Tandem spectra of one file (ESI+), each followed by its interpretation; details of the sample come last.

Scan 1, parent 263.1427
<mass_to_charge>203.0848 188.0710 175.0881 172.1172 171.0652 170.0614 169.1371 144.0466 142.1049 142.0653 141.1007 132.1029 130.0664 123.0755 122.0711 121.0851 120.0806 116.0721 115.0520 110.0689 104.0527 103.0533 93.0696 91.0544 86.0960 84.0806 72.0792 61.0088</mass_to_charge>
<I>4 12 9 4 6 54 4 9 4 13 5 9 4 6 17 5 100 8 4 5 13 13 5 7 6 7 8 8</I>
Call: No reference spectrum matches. No formula scored well. By mass alone: 132.1029 C6H14NO2+, 93.0696 C7H9+, 91.0544 C7H7+, 86.0960 C5H12N+, 84.0806 C5H10N+. tR 111 s.

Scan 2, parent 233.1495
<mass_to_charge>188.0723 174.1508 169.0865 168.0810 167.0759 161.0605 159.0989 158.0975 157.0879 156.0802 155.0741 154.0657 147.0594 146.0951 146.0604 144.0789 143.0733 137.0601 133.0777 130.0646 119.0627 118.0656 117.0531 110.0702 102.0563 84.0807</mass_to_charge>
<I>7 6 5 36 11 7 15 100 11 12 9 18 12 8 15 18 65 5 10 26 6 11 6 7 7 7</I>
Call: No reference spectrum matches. No formula scored well. By mass alone: 84.0807 C5H10N+. tR 117 s.

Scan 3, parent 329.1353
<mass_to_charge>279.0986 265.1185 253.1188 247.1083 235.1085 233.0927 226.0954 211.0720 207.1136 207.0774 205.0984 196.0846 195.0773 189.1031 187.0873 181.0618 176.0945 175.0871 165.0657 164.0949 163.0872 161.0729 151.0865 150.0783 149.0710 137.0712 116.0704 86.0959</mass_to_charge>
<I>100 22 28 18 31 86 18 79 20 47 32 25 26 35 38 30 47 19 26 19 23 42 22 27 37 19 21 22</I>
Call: Reads as calcium adduct ion (CaC10H27NO8+). (p = 0.52). tR 141 s.

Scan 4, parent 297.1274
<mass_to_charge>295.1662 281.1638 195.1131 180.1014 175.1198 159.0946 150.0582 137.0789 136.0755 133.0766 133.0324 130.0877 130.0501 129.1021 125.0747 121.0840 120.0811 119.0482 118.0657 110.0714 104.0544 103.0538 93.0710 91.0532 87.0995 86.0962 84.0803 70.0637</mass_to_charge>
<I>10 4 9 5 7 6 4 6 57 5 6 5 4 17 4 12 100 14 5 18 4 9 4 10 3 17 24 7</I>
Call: Tentatively H-Phe-Met-OH, CSCCC(NC(=O)C(N)Cc1ccccc1)C(=O)O or a related isomer (C14H20N2O3S, [M+H]+). Likely class: Carboxylic acids and derivatives. (p = 0.67). tR 142 s.
Ranked candidates for C14H20N2O3S [M+H]+: H-Phe-Met-OH, CSCCC(NC(=O)C(N)Cc1ccccc1)C(=O)O 0.67; other 0.33
Annotated peaks: m/z 84.0803 C5H10N+; m/z 86.0962 C5H12N+; m/z 103.0538 C8H7+; m/z 118.0657 C8H8N+; m/z 119.0482 C8H7O+; m/z 120.0811 C8H10N+; m/z 129.1021 C6H13N2O+; m/z 133.0324 C5H9O2S+; m/z 133.0766 C8H9N2+; m/z 136.0755 C8H10NO+; m/z 159.0946 C7H15N2S+; m/z 180.1014 C10H14NO2+; m/z 195.1131 C10H15N2O2+

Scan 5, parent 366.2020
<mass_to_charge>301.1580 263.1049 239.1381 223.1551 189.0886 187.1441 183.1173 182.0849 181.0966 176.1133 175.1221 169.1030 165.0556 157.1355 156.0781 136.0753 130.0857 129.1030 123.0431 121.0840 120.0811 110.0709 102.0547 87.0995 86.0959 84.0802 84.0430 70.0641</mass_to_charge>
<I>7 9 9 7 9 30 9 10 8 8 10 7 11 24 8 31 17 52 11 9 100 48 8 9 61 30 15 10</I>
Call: Ion C18H28N3O5+, likely [M+H]+ of C18H27N3O5; structure open. Likely class: Polypeptides. (p = 0.94). tR 137 s.
Ranked candidates for C18H27N3O5 [M+H]+: Leu-Phe-Ser, CC(C)CC(N)C(=O)NC(Cc1ccccc1)C(=O)NC(CO)C(=O)O 0.15; Leu-Ser-Phe, CC(C)CC(N)C(=O)NC(CO)C(=O)NC(Cc1ccccc1)C(=O)O 0.04; other 0.81
Annotated peaks: m/z 84.0802 C5H10N+; m/z 86.0959 C5H12N+; m/z 102.0547 C4H8NO2+; m/z 110.0709 C5H8N3+; m/z 120.0811 C8H10N+; m/z 123.0431 C5H5N3O+•; m/z 129.1030 C6H13N2O+; m/z 130.0857 C6H12NO2+; m/z 136.0753 C8H10NO+; m/z 165.0556 C9H9O3+; m/z 175.1221 C11H15N2+; m/z 181.0966 C9H13N2O2+; m/z 183.1173 C14H15+; m/z 187.1441 C9H19N2O2+; m/z 223.1551 C10H23O5+; m/z 239.1381 C12H19N2O3+

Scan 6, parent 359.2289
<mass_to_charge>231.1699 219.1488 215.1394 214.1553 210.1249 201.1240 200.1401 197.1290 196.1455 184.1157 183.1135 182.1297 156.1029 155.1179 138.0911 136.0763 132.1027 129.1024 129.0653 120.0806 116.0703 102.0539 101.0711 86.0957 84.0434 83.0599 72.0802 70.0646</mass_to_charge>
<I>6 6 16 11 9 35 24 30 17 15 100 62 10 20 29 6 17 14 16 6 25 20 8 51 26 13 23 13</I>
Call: Tentatively Gln-Val-Leu, CC(C)CC(NC(=O)C(NC(=O)C(N)CCC(N)=O)C(C)C)C(=O)O or a related isomer (C16H30N4O5, [M+H]+). (p = 0.51). tR 129 s.
Ranked candidates for C16H30N4O5 [M+H]+: Gln-Val-Leu, CC(C)CC(NC(=O)C(NC(=O)C(N)CCC(N)=O)C(C)C)C(=O)O 0.33; Gln-Val-Ile, CCC(C)C(NC(=O)C(NC(=O)C(N)CCC(N)=O)C(C)C)C(=O)O 0.12; other 0.55
Annotated peaks: m/z 70.0646 C4H8N+; m/z 72.0802 C4H10N+; m/z 83.0599 C4H7N2+; m/z 86.0957 C5H12N+; m/z 101.0711 C4H9N2O+; m/z 116.0703 C5H10NO2+; m/z 120.0806 C8H10N+; m/z 129.0653 C5H9N2O2+; m/z 129.1024 C6H13N2O+; m/z 132.1027 C6H14NO2+; m/z 136.0763 C8H10NO+; m/z 138.0911 C8H12NO+; m/z 155.1179 C8H15N2O+; m/z 156.1029 C8H14NO2+; m/z 182.1297 C9H16N3O+; m/z 183.1135 C9H15N2O2+; m/z 197.1290 C10H17N2O2+; m/z 200.1401 C9H18N3O2+; m/z 201.1240 C9H17N2O3+; m/z 214.1553 C10H20N3O2+; m/z 215.1394 C10H19N2O3+; m/z 219.1488 C13H19N2O+; m/z 231.1699 C11H23N2O3+

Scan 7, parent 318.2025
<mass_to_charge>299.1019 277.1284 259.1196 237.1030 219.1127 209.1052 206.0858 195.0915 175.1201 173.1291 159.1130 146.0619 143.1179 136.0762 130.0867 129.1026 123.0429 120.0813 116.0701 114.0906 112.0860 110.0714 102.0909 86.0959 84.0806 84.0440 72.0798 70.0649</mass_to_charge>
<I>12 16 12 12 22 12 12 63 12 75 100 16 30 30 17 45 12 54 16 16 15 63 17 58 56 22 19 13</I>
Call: Ion C14H28N3O5+, likely [M+H]+ of C14H27N3O5; structure open. This scan alone may not settle the call. (p = 0.80). tR 144 s.
Ranked candidates for C14H27N3O5 [M+H]+: Ser-Val-Ile, CCC(C)C(NC(=O)C(NC(=O)C(N)CO)C(C)C)C(=O)O 0.05; Ser-Ile-Val, CCC(C)C(NC(=O)C(N)CO)C(=O)NC(C(=O)O)C(C)C 0.05; Leu-Ser-Val, CC(C)CC(N)C(=O)NC(CO)C(=O)NC(C(=O)O)C(C)C 0.04; Ser-Leu-Val, CC(C)CC(NC(=O)C(N)CO)C(=O)NC(C(=O)O)C(C)C 0.03; Ser-Val-Leu, CC(C)CC(NC(=O)C(NC(=O)C(N)CO)C(C)C)C(=O)O 0.03; other 0.80
Annotated peaks: m/z 70.0649 C4H8N+; m/z 72.0798 C4H10N+; m/z 84.0440 C4H6NO+; m/z 84.0806 C5H10N+; m/z 86.0959 C5H12N+; m/z 102.0909 C5H12NO+; m/z 110.0714 C5H8N3+; m/z 112.0860 C5H10N3+; m/z 114.0906 C6H12NO+; m/z 116.0701 C5H10NO2+; m/z 120.0813 C8H10N+; m/z 123.0429 C5H5N3O+•; m/z 129.1026 C6H13N2O+; m/z 130.0867 C6H12NO2+; m/z 136.0762 C8H10NO+; m/z 143.1179 C7H15N2O+; m/z 159.1130 C7H15N2O2+; m/z 173.1291 C8H17N2O2+; m/z 209.1052 C11H15NO3+•; m/z 219.1127 C12H15N2O2+ loss of C2H13NO3

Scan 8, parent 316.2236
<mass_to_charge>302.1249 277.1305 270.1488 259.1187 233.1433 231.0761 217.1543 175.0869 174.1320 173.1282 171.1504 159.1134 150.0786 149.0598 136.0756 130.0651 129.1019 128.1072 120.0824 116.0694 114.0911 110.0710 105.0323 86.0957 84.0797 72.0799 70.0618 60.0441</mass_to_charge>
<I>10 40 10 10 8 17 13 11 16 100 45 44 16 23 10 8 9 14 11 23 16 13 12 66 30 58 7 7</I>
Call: Ion formula probably C15H30N3O4+. (p = 0.65). tR 117 s.
Annotated peaks: m/z 60.0441 C2H6NO+; m/z 72.0799 C4H10N+; m/z 86.0957 C5H12N+; m/z 105.0323 C5H3N3+•; m/z 110.0710 C5H8N3+; m/z 114.0911 C6H12NO+; m/z 128.1072 C7H14NO+; m/z 129.1019 C6H13N2O+; m/z 130.0651 C9H8N+; m/z 136.0756 C8H10NO+; m/z 149.0598 C9H9O2+; m/z 150.0786 C8H10N2O+•; m/z 159.1134 C7H15N2O2+; m/z 173.1282 C8H17N2O2+; m/z 217.1543 C10H21N2O3+ loss of C5H9NO

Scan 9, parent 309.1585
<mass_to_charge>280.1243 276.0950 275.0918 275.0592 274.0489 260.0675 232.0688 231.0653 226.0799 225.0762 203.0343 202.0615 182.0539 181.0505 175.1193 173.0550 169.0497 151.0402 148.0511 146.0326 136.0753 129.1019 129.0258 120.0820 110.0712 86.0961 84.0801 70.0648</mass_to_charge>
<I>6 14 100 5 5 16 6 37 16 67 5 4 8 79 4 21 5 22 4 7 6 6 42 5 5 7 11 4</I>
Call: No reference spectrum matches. No formula scored well. By mass alone: 86.0961 C5H12N+, 84.0801 C5H10N+. tR 116 s.

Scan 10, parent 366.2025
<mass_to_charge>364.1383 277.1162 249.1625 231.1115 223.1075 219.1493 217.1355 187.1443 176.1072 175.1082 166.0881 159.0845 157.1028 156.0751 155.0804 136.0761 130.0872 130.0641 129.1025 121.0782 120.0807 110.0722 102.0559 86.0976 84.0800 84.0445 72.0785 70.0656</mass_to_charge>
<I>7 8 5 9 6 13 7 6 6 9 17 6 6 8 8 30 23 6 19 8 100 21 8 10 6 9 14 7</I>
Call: Ion C18H28N3O5+, likely [M+H]+ of C18H27N3O5; structure open. (p = 0.87). tR 100 s.
Annotated peaks: m/z 70.0656 C4H8N+; m/z 84.0445 C4H6NO+; m/z 84.0800 C5H10N+; m/z 102.0559 C4H8NO2+; m/z 110.0722 C5H8N3+; m/z 120.0807 C8H10N+; m/z 129.1025 C6H13N2O+; m/z 130.0872 C6H12NO2+; m/z 136.0761 C8H10NO+; m/z 175.1082 C7H15N2O3+; m/z 176.1072 C11H14NO+; m/z 187.1443 C9H19N2O2+; m/z 219.1493 C13H19N2O+; m/z 223.1075 C11H15N2O3+; m/z 231.1115 C13H15N2O2+

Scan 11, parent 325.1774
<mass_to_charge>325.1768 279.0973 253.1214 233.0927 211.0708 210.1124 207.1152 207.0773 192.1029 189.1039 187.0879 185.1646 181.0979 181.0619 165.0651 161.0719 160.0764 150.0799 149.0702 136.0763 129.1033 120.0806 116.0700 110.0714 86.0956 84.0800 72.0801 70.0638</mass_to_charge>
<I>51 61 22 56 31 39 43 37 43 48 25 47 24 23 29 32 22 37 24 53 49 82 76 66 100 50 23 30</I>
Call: Ion formula probably C16H25N2O5+. This scan alone may not settle the call. (p = 0.73). tR 136 s.
Annotated peaks: m/z 72.0801 C4H10N+; m/z 84.0800 C5H10N+; m/z 86.0956 C5H12N+; m/z 116.0700 C5H10NO2+; m/z 120.0806 C8H10N+; m/z 129.1033 C6H13N2O+; m/z 136.0763 C8H10NO+; m/z 149.0702 C8H9N2O+; m/z 160.0764 C10H10NO+; m/z 161.0719 C9H9N2O+; m/z 165.0651 C8H9N2O2+; m/z 181.0619 C8H9N2O3+; m/z 181.0979 C9H13N2O2+; m/z 185.1646 C10H21N2O+; m/z 192.1029 C11H14NO2+; m/z 207.0773 C10H11N2O3+; m/z 210.1124 C11H16NO3+; m/z 211.0708 C9H11N2O4+; m/z 325.1768 precursor

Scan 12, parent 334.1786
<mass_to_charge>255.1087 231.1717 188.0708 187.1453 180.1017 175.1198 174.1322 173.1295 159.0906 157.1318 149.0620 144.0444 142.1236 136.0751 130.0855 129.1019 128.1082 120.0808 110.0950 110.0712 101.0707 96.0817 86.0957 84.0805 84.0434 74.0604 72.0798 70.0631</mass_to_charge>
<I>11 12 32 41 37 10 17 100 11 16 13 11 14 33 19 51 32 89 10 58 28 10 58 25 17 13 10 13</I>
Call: Ion formula probably C14H28N3O4S+. This scan alone may not settle the call. (p = 0.65). tR 140 s.
Annotated peaks: m/z 74.0604 C3H8NO+; m/z 84.0805 C5H10N+; m/z 86.0957 C5H12N+; m/z 96.0817 C6H10N+; m/z 101.0707 C4H9N2O+; m/z 110.0712 C5H8N3+; m/z 120.0808 C8H10N+; m/z 129.1019 C6H13N2O+; m/z 130.0855 C6H12NO2+; m/z 136.0751 C8H10NO+; m/z 142.1236 C8H16NO+; m/z 144.0444 C9H6NO+; m/z 173.1295 C8H17N2O2+; m/z 180.1017 C10H14NO2+; m/z 187.1453 C9H19N2O2+; m/z 231.1717 C11H23N2O3+

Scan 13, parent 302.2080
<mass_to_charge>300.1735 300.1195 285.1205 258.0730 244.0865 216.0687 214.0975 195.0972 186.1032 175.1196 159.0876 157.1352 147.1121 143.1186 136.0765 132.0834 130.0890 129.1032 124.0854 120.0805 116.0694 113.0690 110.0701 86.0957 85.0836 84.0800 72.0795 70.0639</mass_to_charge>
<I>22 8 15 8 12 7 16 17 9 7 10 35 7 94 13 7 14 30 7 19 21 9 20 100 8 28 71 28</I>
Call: Ion formula probably C14H28N3O4+. (p = 0.55). tR 133 s.
Ranked candidates for C14H27N3O4 [M+H]+: Val-Ala-Leu, CC(C)CC(NC(=O)C(C)NC(=O)C(N)C(C)C)C(=O)O 0.11; Ala-Val-Leu, CC(C)CC(NC(=O)C(NC(=O)C(C)N)C(C)C)C(=O)O 0.05; Val-Ala-Ile, CCC(C)C(NC(=O)C(C)NC(=O)C(N)C(C)C)C(=O)O 0.05; Gly-Ile-Ile, CCC(C)C(NC(=O)C(NC(=O)CN)C(C)CC)C(=O)O 0.05; Ala-Ile-Val, CCC(C)C(NC(=O)C(C)N)C(=O)NC(C(=O)O)C(C)C 0.05; other 0.69
Annotated peaks: m/z 84.0800 C5H10N+; m/z 86.0957 C5H12N+; m/z 120.0805 C8H10N+; m/z 129.1032 C6H13N2O+; m/z 136.0765 C8H10NO+; m/z 143.1186 C7H15N2O+; m/z 147.1121 C6H15N2O2+; m/z 186.1032 C11H12N3+

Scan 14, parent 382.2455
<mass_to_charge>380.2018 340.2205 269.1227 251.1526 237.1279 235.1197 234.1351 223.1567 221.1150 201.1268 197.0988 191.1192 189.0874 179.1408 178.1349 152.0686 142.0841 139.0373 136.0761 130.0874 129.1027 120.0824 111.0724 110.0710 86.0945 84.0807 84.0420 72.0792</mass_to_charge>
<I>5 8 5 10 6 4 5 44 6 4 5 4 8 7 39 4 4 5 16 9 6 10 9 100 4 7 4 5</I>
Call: Tentatively CCC(C)C(NC(=O)C(Cc1cnc[nH]1)NC(=O)C(N)CC(C)C)C(=O)O or a related isomer (C18H31N5O4, [M+H]+). Likely class: Polypeptides. (p = 0.51). tR 108 s.
Annotated peaks: m/z 84.0807 C5H10N+; m/z 110.0710 C5H8N3+; m/z 129.1027 C6H13N2O+; m/z 136.0761 C8H10NO+; m/z 178.1349 C10H16N3+; m/z 189.0874 C7H13N2O4+; m/z 201.1268 C14H17O+; m/z 234.1351 C11H16N5O+; m/z 235.1197 C11H15N4O2+

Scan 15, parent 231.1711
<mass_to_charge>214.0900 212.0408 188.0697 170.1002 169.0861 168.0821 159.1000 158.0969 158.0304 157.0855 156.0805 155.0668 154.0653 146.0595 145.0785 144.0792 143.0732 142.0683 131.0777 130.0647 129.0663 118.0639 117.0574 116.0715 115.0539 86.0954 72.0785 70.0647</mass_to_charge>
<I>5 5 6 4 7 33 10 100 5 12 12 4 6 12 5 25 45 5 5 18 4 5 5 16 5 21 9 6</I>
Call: Ion formula probably C11H23N2O3+. This spectrum alone may not be enough to confirm it. Some main peaks are unassigned, so the spectrum may be mixed. tR 95 s.

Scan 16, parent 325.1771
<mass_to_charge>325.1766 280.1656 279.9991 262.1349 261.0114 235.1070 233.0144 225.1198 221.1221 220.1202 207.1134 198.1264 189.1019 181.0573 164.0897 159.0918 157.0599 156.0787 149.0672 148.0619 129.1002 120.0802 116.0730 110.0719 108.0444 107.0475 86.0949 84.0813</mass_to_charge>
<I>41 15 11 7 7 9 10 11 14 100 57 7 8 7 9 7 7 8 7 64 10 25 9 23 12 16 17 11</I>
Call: Reads as calcium adduct ion (CaC12H31NO6+). (p = 0.54). tR 110 s.

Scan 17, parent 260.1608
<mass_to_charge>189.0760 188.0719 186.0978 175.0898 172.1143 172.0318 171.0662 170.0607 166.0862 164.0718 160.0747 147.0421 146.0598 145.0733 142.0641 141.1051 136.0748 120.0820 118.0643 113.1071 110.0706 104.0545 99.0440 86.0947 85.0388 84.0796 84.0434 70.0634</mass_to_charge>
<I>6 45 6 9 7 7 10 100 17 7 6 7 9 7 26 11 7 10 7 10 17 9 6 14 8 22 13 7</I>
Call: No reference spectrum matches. No formula scored well. By mass alone: 113.1071 C6H13N2+, 110.0706 C5H8N3+, 85.0388 C3H5N2O+. Commonly read as 110.0706 (histidine immonium), though other structures fit. tR 101 s.

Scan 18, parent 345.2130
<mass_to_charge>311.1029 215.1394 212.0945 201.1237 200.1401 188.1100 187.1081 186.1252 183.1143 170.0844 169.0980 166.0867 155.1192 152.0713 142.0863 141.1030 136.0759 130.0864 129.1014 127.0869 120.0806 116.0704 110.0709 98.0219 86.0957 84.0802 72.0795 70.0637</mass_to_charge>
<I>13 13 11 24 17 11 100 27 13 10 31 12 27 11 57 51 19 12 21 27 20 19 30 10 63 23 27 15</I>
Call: Tentatively Leu-Asn-Val, CC(C)CC(N)C(=O)NC(CC(N)=O)C(=O)NC(C(=O)O)C(C)C or a related isomer (C15H28N4O5, [M+H]+). (p = 0.51). tR 141 s.
Annotated peaks: m/z 84.0802 C5H10N+; m/z 86.0957 C5H12N+; m/z 110.0709 C5H8N3+; m/z 116.0704 C5H10NO2+; m/z 120.0806 C8H10N+; m/z 127.0869 C6H11N2O+; m/z 129.1014 C6H13N2O+; m/z 130.0864 C6H12NO2+; m/z 136.0759 C8H10NO+; m/z 141.1030 C7H13N2O+; m/z 142.0863 C7H12NO2+; m/z 152.0713 C8H10NO2+; m/z 166.0867 C9H12NO2+; m/z 169.0980 C8H13N2O2+; m/z 187.1081 C8H15N2O3+; m/z 200.1401 C9H18N3O2+; m/z 201.1237 C9H17N2O3+; m/z 212.0945 C13H12N2O+•; m/z 215.1394 C10H19N2O3+

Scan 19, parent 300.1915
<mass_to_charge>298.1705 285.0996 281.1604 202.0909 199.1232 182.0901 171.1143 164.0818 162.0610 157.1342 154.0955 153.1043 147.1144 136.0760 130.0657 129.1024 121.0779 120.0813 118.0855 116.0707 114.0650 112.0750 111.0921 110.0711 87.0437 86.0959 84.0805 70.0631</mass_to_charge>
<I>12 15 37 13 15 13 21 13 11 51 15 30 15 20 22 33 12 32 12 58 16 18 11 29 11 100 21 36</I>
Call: Ion formula probably C14H26N3O4+. This scan alone may not settle the call. (p = 0.77). tR 118 s.
Ranked candidates for C14H25N3O4 [M+H]+: Leu-Ala-Pro, CC(C)CC(N)C(=O)NC(C)C(=O)N1CCCC1C(=O)O 0.16; Ala-Ile-Pro, CCC(C)C(NC(=O)C(C)N)C(=O)N1CCCC1C(=O)O 0.10; Ile-Ala-Pro, CCC(C)C(N)C(=O)NC(C)C(=O)N1CCCC1C(=O)O 0.08; Ala-Leu-Pro, CC(C)CC(NC(=O)C(C)N)C(=O)N1CCCC1C(=O)O 0.06; other 0.60
Annotated peaks: m/z 84.0805 C5H10N+; m/z 86.0959 C5H12N+; m/z 87.0437 C4H7O2+; m/z 110.0711 C5H8N3+; m/z 111.0921 C6H11N2+; m/z 112.0750 C6H10NO+; m/z 116.0707 C5H10NO2+; m/z 118.0855 C5H12NO2+; m/z 120.0813 C8H10N+; m/z 129.1024 C6H13N2O+; m/z 130.0657 C9H8N+; m/z 136.0760 C8H10NO+; m/z 157.1342 C8H17N2O+; m/z 164.0818 C8H10N3O+; m/z 199.1232 C13H15N2+

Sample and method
Organism or sample type: Homo sapiens
MS platform: maXis
Method: positive polarity, maXis Q-TOF
Material: homogenized human fecal material
Title: NIST Human Fecal Material Standards Positive Polarity Q-TOF
